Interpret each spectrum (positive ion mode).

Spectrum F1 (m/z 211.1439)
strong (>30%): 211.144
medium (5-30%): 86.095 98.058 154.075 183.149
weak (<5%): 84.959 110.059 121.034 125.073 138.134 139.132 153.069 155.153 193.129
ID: [M+H]+ of C11H18N2O2; a weak lead is Cyclo(proline-leucine), CC(C)CC1NC(=O)C2CCCN2C1=O or something close to it. Confidence 0.56. Observed at 4.2 min.
Ranked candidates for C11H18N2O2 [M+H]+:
- Cyclo(proline-leucine), CC(C)CC1NC(=O)C2CCCN2C1=O (0.56)
- CCCCC1NC(=O)C2CCCN2C1=O (0.06)
- other (0.38)
Assigned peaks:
- 211.144 C11H19N2O2+ (precursor)
- 183.149 C10H19N2O+ (loss of CO)
- 155.153 C9H19N2+ (loss of C2O2)
- 110.059 C6H8NO+
- 98.058 C5H8NO+
- 86.095 C5H12N+

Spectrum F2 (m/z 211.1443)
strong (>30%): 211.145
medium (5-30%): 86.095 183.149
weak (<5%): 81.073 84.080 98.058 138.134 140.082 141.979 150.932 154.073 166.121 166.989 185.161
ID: Likely formula C11H18N2O2 ([M+H]+, ion C11H19N2O2+). Class: Carboxylic acids and derivatives. Confidence 0.73. Observed at 4.7 min.
Ranked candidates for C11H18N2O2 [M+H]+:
- Cyclo(proline-leucine), CC(C)CC1NC(=O)C2CCCN2C1=O (0.17)
- CCC(C)C1NC(=O)CCC2COC1=N2 (0.05)
- other (0.78)
Assigned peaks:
- 211.145 C11H19N2O2+ (precursor)
- 183.149 C10H19N2O+ (loss of CO)
- 166.121 C10H16NO+ (loss of CH3NO)
- 86.095 C5H12N+
- 84.080 C5H10N+

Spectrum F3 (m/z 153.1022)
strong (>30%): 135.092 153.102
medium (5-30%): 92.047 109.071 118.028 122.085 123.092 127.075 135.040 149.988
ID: Composition C8H13N2O+; not identified further. A better scan would help confirm this. Confidence 0.93. Observed at 3.4 min.
Assigned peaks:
- 153.102 C8H13N2O+ (precursor)
- 135.092 C8H11N2+ (loss of H2O)
- 123.092 C7H11N2+ (loss of CH2O)

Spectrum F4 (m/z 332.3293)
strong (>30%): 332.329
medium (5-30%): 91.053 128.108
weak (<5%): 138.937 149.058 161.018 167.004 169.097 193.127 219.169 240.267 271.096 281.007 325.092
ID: [M]+ of C23H42N; a weak lead is Benzyl-dimethyl-tetradecylammonium, CCCCCCCCCCCCCC[N+](C)(C)Cc1ccccc1 or something close to it. Observed at 4.8 min.

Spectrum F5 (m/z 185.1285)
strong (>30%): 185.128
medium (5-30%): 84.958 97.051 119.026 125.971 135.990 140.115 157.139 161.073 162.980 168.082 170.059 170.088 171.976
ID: Best ion formula, uncertain: C9H17N2O2+. A better scan would help confirm this. Some main peaks are unassigned, so the spectrum may be mixed. Observed at 3.8 min.

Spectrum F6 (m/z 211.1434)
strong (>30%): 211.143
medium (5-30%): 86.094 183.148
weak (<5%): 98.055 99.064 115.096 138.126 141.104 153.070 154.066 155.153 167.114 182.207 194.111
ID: Best ion formula, uncertain: C11H19N2O2+. Observed at 4.3 min.

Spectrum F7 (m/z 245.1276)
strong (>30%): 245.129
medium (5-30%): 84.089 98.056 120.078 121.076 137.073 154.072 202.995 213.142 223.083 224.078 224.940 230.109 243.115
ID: Best ion formula, uncertain: C14H17N2O2+. A better scan would help confirm this. Observed at 4.5 min.

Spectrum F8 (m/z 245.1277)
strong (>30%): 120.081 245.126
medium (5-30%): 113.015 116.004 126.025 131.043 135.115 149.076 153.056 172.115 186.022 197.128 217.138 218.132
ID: Composition C14H17N2O2+; not identified further. A better scan would help confirm this. Observed at 3.5 min.

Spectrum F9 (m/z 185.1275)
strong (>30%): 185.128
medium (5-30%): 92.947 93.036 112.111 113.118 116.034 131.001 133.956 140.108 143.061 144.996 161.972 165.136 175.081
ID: Best ion formula, uncertain: C9H17N2O2+. A better scan would help confirm this. Some main peaks are unassigned, so the spectrum may be mixed. Observed at 4.8 min.

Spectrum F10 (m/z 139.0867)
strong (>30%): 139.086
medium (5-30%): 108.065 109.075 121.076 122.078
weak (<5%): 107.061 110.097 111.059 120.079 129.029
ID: Likely formula C7H10N2O ([M+H]+, ion C7H11N2O+). A better scan would help confirm this. Confidence 0.80. Observed at 4.4 min.
Assigned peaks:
- 139.086 C7H11N2O+ (precursor)
- 121.076 C7H9N2+ (loss of H2O)
- 109.075 C6H9N2+ (loss of CH2O)
- 107.061 C6H7N2+ (loss of CH4O)

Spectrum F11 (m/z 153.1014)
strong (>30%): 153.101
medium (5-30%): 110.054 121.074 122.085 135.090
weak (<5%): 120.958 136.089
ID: Best ion formula, uncertain: C8H13N2O+. Confidence 0.67. Observed at 3.3 min.
Ranked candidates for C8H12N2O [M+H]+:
- Cc1cc(N)c(CCO)cn1 (in silico) (0.13)
- 2-(6-amino-4-methyl-3-pyridinyl)ethanol, Cc1cc(N)ncc1CCO (0.05)
- other (0.82)
Assigned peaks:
- 153.101 C8H13N2O+ (precursor)
- 135.090 C8H11N2+ (loss of H2O)
- 121.074 C7H9N2+ (loss of CH4O)

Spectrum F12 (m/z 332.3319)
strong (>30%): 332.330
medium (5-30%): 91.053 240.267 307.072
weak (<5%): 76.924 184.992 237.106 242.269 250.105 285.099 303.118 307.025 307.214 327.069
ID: [M]+ of C23H42N; a weak lead is Benzyl-dimethyl-tetradecylammonium, CCCCCCCCCCCCCC[N+](C)(C)Cc1ccccc1 or something close to it. Observed at 4.9 min.

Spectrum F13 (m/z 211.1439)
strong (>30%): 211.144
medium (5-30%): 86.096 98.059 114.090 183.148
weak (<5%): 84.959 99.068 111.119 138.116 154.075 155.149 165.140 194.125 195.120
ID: [M+H]+ of C11H18N2O2; a weak lead is Cyclo(proline-leucine), CC(C)CC1NC(=O)C2CCCN2C1=O or something close to it. Confidence 0.61. Observed at 4.8 min.
Ranked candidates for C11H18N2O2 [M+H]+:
- Cyclo(proline-leucine), CC(C)CC1NC(=O)C2CCCN2C1=O (0.44)
- CCCCC1NC(=O)C2CCCN2C1=O (0.05)
- other (0.51)
Assigned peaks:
- 211.144 C11H19N2O2+ (precursor)
- 183.148 C10H19N2O+ (loss of CO)
- 114.090 C6H12NO+ (loss of C5H7NO)
- 98.059 C5H8NO+
- 86.096 C5H12N+

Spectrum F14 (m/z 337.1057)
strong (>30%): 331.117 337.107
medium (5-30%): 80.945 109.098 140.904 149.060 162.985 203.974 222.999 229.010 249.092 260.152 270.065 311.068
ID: No confident match or formula. Observed at 4.2 min.

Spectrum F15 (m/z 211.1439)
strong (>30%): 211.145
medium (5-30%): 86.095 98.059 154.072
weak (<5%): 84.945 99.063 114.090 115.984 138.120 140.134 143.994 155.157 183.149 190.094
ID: [M+H]+ of C11H18N2O2; a weak lead is Cyclo(proline-leucine), CC(C)CC1NC(=O)C2CCCN2C1=O or something close to it. Confidence 0.56. Observed at 4.7 min.
Ranked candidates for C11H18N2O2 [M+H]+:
- Cyclo(proline-leucine), CC(C)CC1NC(=O)C2CCCN2C1=O (0.56)
- CCCCC1NC(=O)C2CCCN2C1=O (0.06)
- other (0.38)
Assigned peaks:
- 211.145 C11H19N2O2+ (precursor)
- 183.149 C10H19N2O+ (loss of CO)
- 114.090 C6H12NO+ (loss of C5H7NO)
- 98.059 C5H8NO+
- 86.095 C5H12N+

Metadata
MS platform: maXis 4G
Study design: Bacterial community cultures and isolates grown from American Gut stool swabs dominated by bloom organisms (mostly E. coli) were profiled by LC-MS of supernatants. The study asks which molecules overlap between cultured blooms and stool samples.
Run details: run type: blank
Dataset: AMG Bloom Attack
